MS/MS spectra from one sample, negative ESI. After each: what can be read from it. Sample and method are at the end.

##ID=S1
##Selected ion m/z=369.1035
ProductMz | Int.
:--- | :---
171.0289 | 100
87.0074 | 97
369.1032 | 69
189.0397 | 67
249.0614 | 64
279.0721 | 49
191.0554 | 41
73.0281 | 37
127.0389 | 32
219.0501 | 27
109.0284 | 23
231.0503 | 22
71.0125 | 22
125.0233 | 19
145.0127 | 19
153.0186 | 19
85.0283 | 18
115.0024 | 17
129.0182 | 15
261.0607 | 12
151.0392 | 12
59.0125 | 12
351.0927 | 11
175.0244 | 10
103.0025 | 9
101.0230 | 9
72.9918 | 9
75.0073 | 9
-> Ion C13H21O12-, likely [M-H]- of C13H22O12; structure open. CE 27.5.

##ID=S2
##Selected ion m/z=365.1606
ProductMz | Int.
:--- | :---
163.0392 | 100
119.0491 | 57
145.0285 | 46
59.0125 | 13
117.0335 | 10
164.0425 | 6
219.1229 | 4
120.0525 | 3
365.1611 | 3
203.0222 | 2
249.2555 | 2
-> Best ion formula, uncertain: C19H25O7-. CE 27.5.

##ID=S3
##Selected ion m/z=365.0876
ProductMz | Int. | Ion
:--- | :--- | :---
202.0266 | 100 | C11H6O4-•
365.0875 | 38 | C17H17O9- (precursor)
158.0364 | 15 | C10H6O2-•
203.0317 | 8 | 
159.0445 | 5 | C10H7O2-
59.0126 | 3 | 
151.0030 | 2 | 
275.0565 | 2 | 
-> Tentatively O=C(O)c1cc(OC2OC(CO)C(O)C(O)C2O)c2ccccc2c1O or a related isomer (C17H18O9, [M-H]-). Class: Organooxygen compounds. Estimated probability 0.70. CE 27.5.
Ranked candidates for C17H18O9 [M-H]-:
O=C(O)c1cc(OC2OC(CO)C(O)C(O)C2O)c2ccccc2c1O 39%
other 61%

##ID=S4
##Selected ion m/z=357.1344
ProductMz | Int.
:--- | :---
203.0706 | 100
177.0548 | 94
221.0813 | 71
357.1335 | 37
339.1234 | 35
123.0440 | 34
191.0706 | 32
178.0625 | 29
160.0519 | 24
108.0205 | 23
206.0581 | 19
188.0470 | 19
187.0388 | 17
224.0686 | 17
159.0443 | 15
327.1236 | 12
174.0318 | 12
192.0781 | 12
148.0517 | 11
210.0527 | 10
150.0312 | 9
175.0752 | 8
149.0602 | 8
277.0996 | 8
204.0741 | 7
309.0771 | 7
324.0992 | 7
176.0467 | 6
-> Precursor loses H2O to 339.1234, CH2O to 327.1236. Small ions: 150.0312 C6H4N3O2-, 108.0205 C4H2N3O-. Formula: undetermined. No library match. CE 27.5.

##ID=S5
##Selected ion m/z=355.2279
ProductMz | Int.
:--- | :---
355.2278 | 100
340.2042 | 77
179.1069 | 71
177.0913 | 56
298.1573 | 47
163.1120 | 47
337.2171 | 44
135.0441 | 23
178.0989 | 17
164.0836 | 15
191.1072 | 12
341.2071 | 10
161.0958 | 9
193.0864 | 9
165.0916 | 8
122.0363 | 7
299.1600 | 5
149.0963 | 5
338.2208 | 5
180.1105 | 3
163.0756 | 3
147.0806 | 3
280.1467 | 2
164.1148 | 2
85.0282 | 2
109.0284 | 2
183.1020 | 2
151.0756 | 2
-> Precursor loses H2O to 337.2171. Small ions: 122.0363 C5H4N3O-. Formula: undetermined. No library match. CE 27.5.

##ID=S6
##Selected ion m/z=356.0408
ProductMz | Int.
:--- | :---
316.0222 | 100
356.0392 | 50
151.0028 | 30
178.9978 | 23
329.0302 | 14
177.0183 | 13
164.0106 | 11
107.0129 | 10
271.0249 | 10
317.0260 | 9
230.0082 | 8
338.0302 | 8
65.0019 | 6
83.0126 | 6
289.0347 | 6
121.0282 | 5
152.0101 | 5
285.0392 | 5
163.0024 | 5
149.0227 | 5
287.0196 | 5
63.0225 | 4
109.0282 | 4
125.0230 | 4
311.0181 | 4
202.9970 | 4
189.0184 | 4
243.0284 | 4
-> Precursor loses HCN to 329.0302. Candidate ion formulas, none certain: C9H14N3O10S- (84% of fragment height). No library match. CE 27.5.

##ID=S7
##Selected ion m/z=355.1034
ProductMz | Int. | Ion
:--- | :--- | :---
193.0499 | 100 | C10H9O4- (C6H10O5 lost)
134.0363 | 49 | 
175.0393 | 38 | C10H7O3- (C6H12O6 lost)
178.0264 | 31 | C9H6O4-•
160.0157 | 22 | 
149.0601 | 18 | C9H9O2-
137.0234 | 6 | 
132.0206 | 4 | 
194.0535 | 4 | 
59.0124 | 3 | 
355.1031 | 3 | C16H19O9- (precursor)
135.0401 | 2 | 
-> Best ion formula, uncertain: C16H19O9-. This spectrum alone may not be enough to confirm it. Estimated probability 0.69. CE 27.5.

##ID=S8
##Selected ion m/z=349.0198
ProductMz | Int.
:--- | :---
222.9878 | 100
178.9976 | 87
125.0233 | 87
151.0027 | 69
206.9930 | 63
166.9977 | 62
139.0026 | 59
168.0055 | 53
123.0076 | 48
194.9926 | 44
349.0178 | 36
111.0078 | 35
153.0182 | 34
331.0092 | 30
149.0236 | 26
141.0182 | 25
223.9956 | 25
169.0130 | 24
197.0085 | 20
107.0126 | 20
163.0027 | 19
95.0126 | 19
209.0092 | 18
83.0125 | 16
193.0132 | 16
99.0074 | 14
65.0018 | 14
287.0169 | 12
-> Precursor loses H2O to 331.0092. Candidate ion formulas, none certain: C10H14N4O4PS2- (100% of fragment height). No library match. CE 27.5.

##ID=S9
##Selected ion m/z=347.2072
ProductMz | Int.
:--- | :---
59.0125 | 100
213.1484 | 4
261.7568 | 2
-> Best ion formula, uncertain: C17H31O7-. CE 27.5.

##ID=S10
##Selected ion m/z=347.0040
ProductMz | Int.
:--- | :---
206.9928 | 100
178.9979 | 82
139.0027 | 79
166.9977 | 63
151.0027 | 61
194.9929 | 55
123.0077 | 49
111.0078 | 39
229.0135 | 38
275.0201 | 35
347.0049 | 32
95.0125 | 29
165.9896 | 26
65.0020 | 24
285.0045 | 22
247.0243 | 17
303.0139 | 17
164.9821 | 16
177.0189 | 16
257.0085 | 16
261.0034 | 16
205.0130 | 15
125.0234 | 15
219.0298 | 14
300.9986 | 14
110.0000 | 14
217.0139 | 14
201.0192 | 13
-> Ion formula C15H7O10-; adduct and structure open. CE 27.5.

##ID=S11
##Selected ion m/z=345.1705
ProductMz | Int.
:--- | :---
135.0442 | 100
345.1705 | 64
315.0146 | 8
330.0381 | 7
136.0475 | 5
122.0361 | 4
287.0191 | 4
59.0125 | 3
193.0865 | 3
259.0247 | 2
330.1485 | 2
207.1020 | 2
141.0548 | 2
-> Ion C20H25O5-, likely [M-H]- of C20H26O5; structure open. CE 27.5.

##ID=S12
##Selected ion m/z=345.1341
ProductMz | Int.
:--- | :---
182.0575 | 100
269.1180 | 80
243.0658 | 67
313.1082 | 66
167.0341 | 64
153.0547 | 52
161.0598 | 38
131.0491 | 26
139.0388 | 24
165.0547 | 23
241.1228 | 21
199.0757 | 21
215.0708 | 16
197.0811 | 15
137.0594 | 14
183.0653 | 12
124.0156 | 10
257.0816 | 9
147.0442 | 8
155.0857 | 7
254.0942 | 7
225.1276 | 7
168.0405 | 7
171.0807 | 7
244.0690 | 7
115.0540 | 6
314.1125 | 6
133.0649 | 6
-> Best ion formula, uncertain: C19H21O6-. CE 27.5.

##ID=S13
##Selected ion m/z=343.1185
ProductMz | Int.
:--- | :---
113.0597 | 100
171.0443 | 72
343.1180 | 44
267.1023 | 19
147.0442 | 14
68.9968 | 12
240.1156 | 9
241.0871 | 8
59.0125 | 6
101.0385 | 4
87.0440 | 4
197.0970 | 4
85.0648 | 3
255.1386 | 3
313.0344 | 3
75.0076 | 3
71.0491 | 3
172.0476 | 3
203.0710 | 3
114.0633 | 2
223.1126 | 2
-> Best ion formula, uncertain: C19H19O6-. CE 27.5.

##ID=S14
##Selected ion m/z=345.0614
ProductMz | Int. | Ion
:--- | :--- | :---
345.0612 | 100 | C17H13O8- (precursor)
315.0145 | 68 | 
330.0380 | 33 | C16H10O8-•
287.0196 | 31 | 
259.0246 | 22 | C13H7O6- (C4H6O2 lost)
203.0342 | 12 | C11H7O4- (C6H6O4 lost)
316.0182 | 6 | 
231.0293 | 5 | C12H7O5- (C5H6O3 lost)
215.0340 | 4 | 
288.0234 | 3 | 
271.0238 | 3 | 
331.0420 | 3 | 
187.0392 | 3 | 
243.0291 | 3 | 
151.0029 | 2 | 
329.0299 | 2 | 
260.0282 | 2 | 
301.0365 | 1 | 
330.1389 | 1 | 
-> Tentatively Axillarin, COc1c(O)cc2oc(-c3ccc(O)c(O)c3)c(OC)c(=O)c2c1O or a related isomer (C17H14O8, [M-H]-). Class: Flavonoids. Estimated probability 0.65. CE 27.5.

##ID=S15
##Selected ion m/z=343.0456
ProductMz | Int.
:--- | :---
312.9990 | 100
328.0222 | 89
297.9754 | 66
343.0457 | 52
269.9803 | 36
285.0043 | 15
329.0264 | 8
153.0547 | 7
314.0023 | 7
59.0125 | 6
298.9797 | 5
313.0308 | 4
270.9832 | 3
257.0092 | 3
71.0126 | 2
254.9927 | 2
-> Tentatively COc1cc2c(=O)oc3c(OC)c(O)cc4c(=O)oc(c1OC)c2c34 (C17H12O8, [M-H]-). Class: Tannins. Estimated probability 0.60. CE 27.5.
Ranked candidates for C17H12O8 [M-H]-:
COc1cc2c(=O)oc3c(OC)c(O)cc4c(=O)oc(c1OC)c2c34 60%
COc1cc2oc(=O)c3c(OC)c(O)cc4oc(=O)c(c1OC)c2c43 6%
COc1c(OC)c2oc(=O)c3cc(O)c(O)c4oc(=O)c(c1C)c2c43 5%
COc1cc2c(=O)oc3c(OC)c(OC)cc4c(=O)oc(c1O)c2c34 3%
other 26%

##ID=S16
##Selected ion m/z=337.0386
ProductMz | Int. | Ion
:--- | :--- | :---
239.0709 | 100 | C15H11O3- (H2O4S lost)
319.0279 | 60 | C15H11O6S- (H2O lost)
91.0176 | 47 | 
257.0816 | 37 | C15H13O4- (SO3 lost)
169.0650 | 23 | C12H9O- (C3H4O6S lost)
337.0387 | 14 | C15H13O7S- (precursor)
240.0739 | 9 | 
195.0808 | 8 | C14H11O- (CH2O6S lost)
213.0916 | 6 | C14H13O2- (CO5S lost)
63.0227 | 6 | 
320.0310 | 5 | 
96.9590 | 4 | 
258.0848 | 2 | 
148.0161 | 2 | 
-> Best ion formula, uncertain: C15H13O7S-. Estimated probability 0.82. CE 27.5.

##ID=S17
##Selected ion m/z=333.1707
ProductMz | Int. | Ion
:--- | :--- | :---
178.0264 | 100 | C9H6O4-•
315.1599 | 86 | C19H23O4- (H2O lost)
333.1707 | 56 | C19H25O5- (precursor)
150.0313 | 31 | 
79.0176 | 28 | 
196.0372 | 25 | C9H8O5-•
316.1633 | 9 | 
271.1702 | 9 | C18H23O2- (CH2O3 lost)
179.0303 | 5 | 
152.0470 | 4 | 
149.0236 | 4 | C8H5O3- (C11H20O2 lost)
122.0362 | 3 | 
-> Best ion formula, uncertain: C19H25O5-. Estimated probability 0.75. CE 27.5.

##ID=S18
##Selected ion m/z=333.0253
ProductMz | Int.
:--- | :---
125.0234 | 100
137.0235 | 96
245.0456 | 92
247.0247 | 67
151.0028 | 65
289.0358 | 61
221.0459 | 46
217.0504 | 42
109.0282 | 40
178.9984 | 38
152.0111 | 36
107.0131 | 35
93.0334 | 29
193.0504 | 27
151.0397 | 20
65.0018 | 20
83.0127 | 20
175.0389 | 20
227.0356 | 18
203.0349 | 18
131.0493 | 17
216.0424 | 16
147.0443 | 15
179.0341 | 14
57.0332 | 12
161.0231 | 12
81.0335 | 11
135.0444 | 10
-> Ion formula C15H9O9-; adduct and structure open. CE 27.5.

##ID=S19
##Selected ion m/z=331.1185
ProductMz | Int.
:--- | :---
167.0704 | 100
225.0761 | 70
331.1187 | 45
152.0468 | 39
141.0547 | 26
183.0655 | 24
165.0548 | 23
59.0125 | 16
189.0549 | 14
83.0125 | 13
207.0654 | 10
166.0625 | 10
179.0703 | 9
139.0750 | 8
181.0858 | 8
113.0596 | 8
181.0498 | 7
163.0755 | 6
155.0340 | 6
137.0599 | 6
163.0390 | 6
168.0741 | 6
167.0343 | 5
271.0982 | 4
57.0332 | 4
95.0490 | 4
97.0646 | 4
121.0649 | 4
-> Ion formula C18H19O6-; adduct and structure open. CE 27.5.

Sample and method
Species named by the depositors: Morella rubra
Instrument: Q Exactive
Study: Reference metabolome of Morella rubra, several tissues, redundant spectra removed
